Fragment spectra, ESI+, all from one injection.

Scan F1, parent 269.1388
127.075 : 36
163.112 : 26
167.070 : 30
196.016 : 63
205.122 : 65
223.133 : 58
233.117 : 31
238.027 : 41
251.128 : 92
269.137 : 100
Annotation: Losses from the precursor: H2O to 251.128, 2 H2O to 233.117, CH2O2 to 223.133, CH2O2 + H2O to 205.122. Fragments with one fitting formula: 167.070 C9H11O3+, 163.112 C11H15O+, 127.075 C7H11O2+. No confident formula. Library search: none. tR 5.6 min.

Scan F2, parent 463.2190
86.097 : 18 [C5H12N+]
109.065 : 6 [C7H9O+]
120.081 : 7 [C8H10N+]
166.087 : 5 [C9H12NO2+]
199.180 : 12 [C11H23N2O+]
237.125 : 5
259.145 : 5
375.192 : 31 [C20H27N2O5+ loss of C2H4N2O2]
445.191 : 5
446.193 : 100 [C22H28N3O7+ loss of NH3]
Annotation: Ion formula probably C22H31N4O7+. tR 5.5 min.

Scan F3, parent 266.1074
121.051 : 56 [C5H5N4+ loss of C6H11NOS]
151.007 : 8 [C5H3N4S+ loss of C6H13NO]
152.057 : 19 [C5H6N5O+ loss of C6H10S]
180.034 : 100 [C6H6N5S+ loss of C5H10O]
192.034 : 12 [C7H6N5S+ loss of C4H10O]
198.044 : 46 [C6H8N5OS+ loss of C5H8]
210.044 : 24 [C7H8N5OS+ loss of C4H8]
248.096 : 48 [C11H14N5S+ loss of H2O]
251.083 : 8
266.107 : 78 [C11H16N5OS+ (precursor)]
Annotation: Likely formula C11H15N5OS ([M+H]+, ion C11H16N5OS+). tR 5.6 min.
Candidates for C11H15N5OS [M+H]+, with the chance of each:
- 12% CC(C)=CCNc1nc(S(C)=O)nc2nc[nH]c12 (in silico)
- 88% none of these

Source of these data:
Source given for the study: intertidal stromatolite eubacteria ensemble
Instrument: Q Exactive
Method: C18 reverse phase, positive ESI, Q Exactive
Material: pool water (dissolved organic matter)
Setting: stromatolite barrage pool
Site: S7
Study: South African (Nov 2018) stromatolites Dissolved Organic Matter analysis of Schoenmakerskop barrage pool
